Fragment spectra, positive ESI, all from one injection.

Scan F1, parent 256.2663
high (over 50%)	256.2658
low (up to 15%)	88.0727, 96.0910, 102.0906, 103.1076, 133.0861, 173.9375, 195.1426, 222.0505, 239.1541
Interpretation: Ion formula probably C16H34NO+. A better scan would help confirm this. Eluted at 9.4 min.

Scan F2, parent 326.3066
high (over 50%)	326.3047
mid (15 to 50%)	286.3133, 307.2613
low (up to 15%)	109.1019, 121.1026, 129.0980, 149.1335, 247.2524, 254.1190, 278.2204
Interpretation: Ion formula probably C20H40NO2+. Eluted at 9.3 min.

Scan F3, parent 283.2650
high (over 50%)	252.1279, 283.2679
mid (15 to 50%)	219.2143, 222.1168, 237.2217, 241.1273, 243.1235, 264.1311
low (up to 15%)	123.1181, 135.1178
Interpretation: Ion formula probably C18H35O2+. Eluted at 9.5 min.

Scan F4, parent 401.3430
high (over 50%)	171.1396 [C10H19O2+], 401.3448 [precursor]
mid (15 to 50%)	109.0655 [C7H9O+]
low (up to 15%)	97.0663 [C6H9O+], 172.1445, 217.1959 [C16H25+], 231.1731, 313.2595, 383.3304 [C27H43O+ loss of H2O], 399.3429
Interpretation: Ion formula probably C27H45O2+. Eluted at 10.0 min.
Candidates for C27H44O2 [M+H]+, with the chance of each: alfacalcidol, C=C1C(=CC=C2CCCC3(C)C2CCC3C(C)CCCC(C)C)CC(O)CC1O, p=0.33; cholesta-5,7-dien-3beta,25-diol, CC(CCCC(C)(C)O)C1CCC2C3=CC=C4CC(O)CCC4(C)C3CCC21C, p=0.07; cholesta-5,7-dien-3beta,24S-diol, CC(C)C(O)CCC(C)C1CCC2C3=CC=C4CC(O)CCC4(C)C3CCC21C, p=0.04; none of these, p=0.56

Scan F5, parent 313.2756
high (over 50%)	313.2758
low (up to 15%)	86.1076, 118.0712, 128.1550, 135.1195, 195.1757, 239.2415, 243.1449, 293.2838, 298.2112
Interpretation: Ion formula probably C19H37O3+. A better scan would help confirm this. Eluted at 9.5 min.

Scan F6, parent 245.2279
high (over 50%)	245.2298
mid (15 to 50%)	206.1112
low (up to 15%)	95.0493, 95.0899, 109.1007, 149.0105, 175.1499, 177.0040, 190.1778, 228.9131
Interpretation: The ion is C18H29+. A better scan would help confirm this. Eluted at 9.2 min.

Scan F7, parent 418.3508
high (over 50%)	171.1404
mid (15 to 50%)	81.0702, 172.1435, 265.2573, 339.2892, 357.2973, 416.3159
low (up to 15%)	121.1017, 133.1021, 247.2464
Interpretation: No confident match or formula. Eluted at 9.9 min.

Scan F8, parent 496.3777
high (over 50%)	494.3609, 496.3771 [precursor]
mid (15 to 50%)	322.3483 [C22H44N+], 453.3369 [C23H50O6P+ loss of C2H5N], 478.3645 [C25H53NO5P+ loss of H2O]
low (up to 15%)	75.0448 [C3H7O2+], 155.0113 [C3H8O5P+], 184.0755, 340.3626 [C22H46NO+], 454.3400
Interpretation: The ion is C25H55NO6P+. Likely class: Glycerophospholipids. Eluted at 9.5 min.

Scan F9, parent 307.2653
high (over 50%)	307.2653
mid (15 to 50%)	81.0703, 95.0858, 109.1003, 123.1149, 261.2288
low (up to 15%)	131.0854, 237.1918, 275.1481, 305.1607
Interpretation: Not annotated. Eluted at 9.4 min.

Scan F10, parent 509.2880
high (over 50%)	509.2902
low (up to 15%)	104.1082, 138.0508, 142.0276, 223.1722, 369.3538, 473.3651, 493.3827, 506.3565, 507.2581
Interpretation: Ion formula probably C29H42NaO6+. A better scan would help confirm this. Eluted at 9.7 min.

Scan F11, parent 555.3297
high (over 50%)	145.0872 [C7H13O3+], 313.2754 [C19H37O3+]
mid (15 to 50%)	314.2758, 519.3095 [C26H48O8P+ loss of 2 H2O]
low (up to 15%)	146.0881, 155.0118 [C3H8O5P+], 313.2224, 383.3168 [C23H43O4+], 520.3026, 553.4155
Interpretation: Ion C26H52O10P+, likely [M+H]+ of C26H51O10P; structure open. Eluted at 9.0 min.

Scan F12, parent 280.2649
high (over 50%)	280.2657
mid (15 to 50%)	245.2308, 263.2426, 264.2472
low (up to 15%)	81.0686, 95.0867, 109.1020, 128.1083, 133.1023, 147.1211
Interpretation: Ion formula probably C18H34NO+. Eluted at 8.9 min.

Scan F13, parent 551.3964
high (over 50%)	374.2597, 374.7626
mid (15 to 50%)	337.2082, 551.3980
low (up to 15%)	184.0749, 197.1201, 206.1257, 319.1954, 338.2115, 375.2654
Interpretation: Ion formula probably C31H56N2O4P+. This ion alone may not settle the call. Eluted at 9.2 min.

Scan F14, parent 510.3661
high (over 50%)	142.0276, 369.3487
mid (15 to 50%)	370.3533
low (up to 15%)	123.1158, 135.1180 [C10H15+], 223.1712 [C14H23O2+], 374.2633, 492.3533 [C29H50NO3S+ loss of H2O], 507.3594, 508.3694
Interpretation: Ion formula probably C29H52NO4S+. A better scan would help confirm this. Eluted at 9.3 min.

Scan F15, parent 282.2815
high (over 50%)	282.2814 [precursor]
mid (15 to 50%)	265.2544 [C18H33O+ loss of NH3]
low (up to 15%)	83.0861 [C6H11+], 97.1017 [C7H13+], 100.0750 [C5H10NO+], 111.1166 [C8H15+], 135.1172 [C10H15+], 149.1335 [C11H17+], 247.2446 [C18H31+ loss of H2O + NH3], 252.1290
Interpretation: A weak lead: FA 18:1 amide, C18H35NO, [M+H]+. Eluted at 9.6 min.

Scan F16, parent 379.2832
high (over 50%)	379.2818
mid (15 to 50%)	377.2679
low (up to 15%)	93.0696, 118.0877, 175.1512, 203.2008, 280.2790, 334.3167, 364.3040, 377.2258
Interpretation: The ion is C21H40NaO4+. This ion alone may not settle the call. Eluted at 9.6 min.

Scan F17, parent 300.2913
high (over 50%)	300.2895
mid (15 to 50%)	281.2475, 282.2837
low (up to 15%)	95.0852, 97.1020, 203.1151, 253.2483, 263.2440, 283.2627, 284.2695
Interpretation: The ion is C18H38NO2+. Eluted at 9.0 min.

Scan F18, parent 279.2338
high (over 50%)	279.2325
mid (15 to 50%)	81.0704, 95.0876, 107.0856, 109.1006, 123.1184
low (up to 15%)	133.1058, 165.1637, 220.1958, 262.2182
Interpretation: Ion formula probably C18H31O2+. Eluted at 9.3 min.

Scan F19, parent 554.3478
high (over 50%)	374.2602
mid (15 to 50%)	184.0749 [C5H15NO4P+], 337.2074, 369.3402 [C23H45O3+], 374.7612
low (up to 15%)	197.1220, 375.2649, 551.3987, 551.9017, 554.3466 [precursor]
Interpretation: Ion C26H53NO9P+, likely [M+H]+ of C26H52NO9P; structure open. Likely class: Glycerophospholipids. Eluted at 9.3 min.

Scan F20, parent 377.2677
high (over 50%)	377.2680 [precursor]
low (up to 15%)	105.0715 [C8H9+], 203.1801 [C15H23+], 269.2268 [C20H29+], 287.2410 [C20H31O+ loss of C3H6O3], 320.1967, 337.2042, 361.2742, 374.7701, 375.2655
Interpretation: Ion formula probably C23H37O4+. A better scan would help confirm this. Eluted at 9.1 min.

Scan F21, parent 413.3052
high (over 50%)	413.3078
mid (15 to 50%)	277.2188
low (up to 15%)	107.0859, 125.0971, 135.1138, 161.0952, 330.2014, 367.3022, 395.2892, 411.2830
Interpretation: Neutral losses: CH2O2 to 367.3022. Eluted at 8.9 min.

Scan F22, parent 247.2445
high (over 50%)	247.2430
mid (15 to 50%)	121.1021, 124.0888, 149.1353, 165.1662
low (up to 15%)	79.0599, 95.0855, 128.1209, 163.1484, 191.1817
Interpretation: Ion formula probably C18H31+. Eluted at 9.9 min.

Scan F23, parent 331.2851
high (over 50%)	239.2386 [C16H31O+ loss of C3H8O3], 313.2737 [C19H37O3+ loss of H2O]
mid (15 to 50%)	85.1009 [C6H13+], 125.1327 [C9H17+], 243.2111 [C18H27+ loss of CH12O4], 257.2521, 285.2202, 311.1922
low (up to 15%)	175.1566, 207.1025
Interpretation: Ion formula probably C19H39O4+. Eluted at 9.5 min.

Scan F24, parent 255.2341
high (over 50%)	219.2128 [C16H27+ loss of 2 H2O], 237.2221 [C16H29O+ loss of H2O]
mid (15 to 50%)	121.1011 [C9H13+], 135.1171 [C10H15+], 137.1351 [C10H17+], 139.1126 [C9H15O+], 143.1057, 171.1377 [C10H19O2+ loss of C6H12], 238.2231, 255.2332 [precursor]
Interpretation: Likely the lipid FA 16:1 (C16H30O2, [M+H]+). Eluted at 9.5 min.

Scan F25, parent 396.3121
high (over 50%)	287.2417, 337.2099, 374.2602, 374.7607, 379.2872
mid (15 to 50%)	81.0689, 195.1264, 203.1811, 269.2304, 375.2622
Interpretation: Ion formula probably C23H42NO4+. Eluted at 9.2 min.

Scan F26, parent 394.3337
high (over 50%)	86.0966 [C5H12N+], 132.1033 [C6H14NO2+], 394.3362 [precursor]
mid (15 to 50%)	339.2279, 348.3246, 376.2758, 376.7731
low (up to 15%)	83.0842, 95.0850 [C7H11+], 359.2882
Interpretation: Likely the lipid FA 18:2 amide of leucine (C24H43NO3, [M+H]+). Eluted at 9.9 min.

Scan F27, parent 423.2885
high (over 50%)	183.0437
mid (15 to 50%)	127.0161 [C2H8O4P+], 155.0122, 423.2893 [precursor]
low (up to 15%)	75.0422, 83.0860 [C6H11+], 97.1012 [C7H13+], 98.9841 [H4O4P+], 184.0465, 297.2787 [C19H37O2+]
Interpretation: Ion formula probably C21H44O6P+. A better scan would help confirm this. Eluted at 9.4 min.

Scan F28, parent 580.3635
high (over 50%)	184.0755, 395.3565 [C25H47O3+], 578.4183
mid (15 to 50%)	145.0897, 339.2960, 396.3550, 577.4095, 580.3612 [precursor]
low (up to 15%)	106.0509 [C3H8NO3+], 562.3506 [C28H53NO8P+ loss of H2O]
Interpretation: Likely the lipid PS O-22:1 (C28H54NO9P, [M+H]+). Eluted at 9.4 min.

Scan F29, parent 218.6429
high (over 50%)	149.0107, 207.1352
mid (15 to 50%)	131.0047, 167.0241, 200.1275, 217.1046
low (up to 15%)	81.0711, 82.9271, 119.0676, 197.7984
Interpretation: Not annotated. Eluted at 9.9 min.

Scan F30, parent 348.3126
high (over 50%)	313.2777 [C19H37O3+ loss of H2O + NH3]
mid (15 to 50%)	239.2405 [C16H31O+], 314.2763, 331.2153, 331.2867 [C19H39O4+ loss of NH3], 346.2504
low (up to 15%)	81.0696 [C6H9+], 176.1528, 257.2488 [C16H33O2+ loss of C3H9NO2], 332.2912
Interpretation: Likely the lipid MG 16:0 (C19H38O4, [M+NH4]+). Eluted at 9.6 min.

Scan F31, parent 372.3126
high (over 50%)	263.2394 [C18H31O+]
mid (15 to 50%)	245.2292 [C18H29+], 264.2426, 337.2752 [C21H37O3+ loss of H2O + NH3]
low (up to 15%)	81.0694 [C6H9+], 95.0856 [C7H11+], 109.1016 [C8H13+], 123.1180 [C9H15+], 337.2065, 355.2868 [C21H39O4+ loss of NH3]
Interpretation: Ion C21H42NO4+, likely [M+NH4]+ of C21H38O4; structure open. Eluted at 9.1 min.

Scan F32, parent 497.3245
high (over 50%)	155.0115 [C3H8O5P+], 497.3246 [precursor]
mid (15 to 50%)	98.9836 [H4O4P+], 173.0226 [C3H10O6P+], 229.0481 [C6H14O7P+]
low (up to 15%)	109.1027 [C8H13+], 125.0009 [C2H6O4P+], 140.0681, 184.0763, 479.3377
Interpretation: A weak lead: LPG O-18:1, C24H49O8P, [M+H]+. A better scan would help confirm this. Eluted at 9.2 min.

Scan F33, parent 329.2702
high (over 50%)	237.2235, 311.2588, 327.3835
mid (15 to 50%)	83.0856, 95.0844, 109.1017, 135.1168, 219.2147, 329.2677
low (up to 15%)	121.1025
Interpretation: The ion is C19H37O4+. Eluted at 8.9 min.

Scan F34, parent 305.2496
high (over 50%)	305.2488 [precursor]
mid (15 to 50%)	287.2382 [C20H31O+ loss of H2O]
low (up to 15%)	93.0690 [C7H9+], 95.0841, 119.0874 [C9H11+], 121.1007 [C9H13+], 149.0970 [C10H13O+], 151.1523, 221.1538 [C14H21O2+ loss of C6H12], 269.2266 [C20H29+ loss of 2 H2O]
Interpretation: Ion C20H33O2+, likely [M+H]+ of C20H32O2; structure open. Eluted at 9.7 min.

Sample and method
Species: Mus musculus
Instrument: maXis
Preparation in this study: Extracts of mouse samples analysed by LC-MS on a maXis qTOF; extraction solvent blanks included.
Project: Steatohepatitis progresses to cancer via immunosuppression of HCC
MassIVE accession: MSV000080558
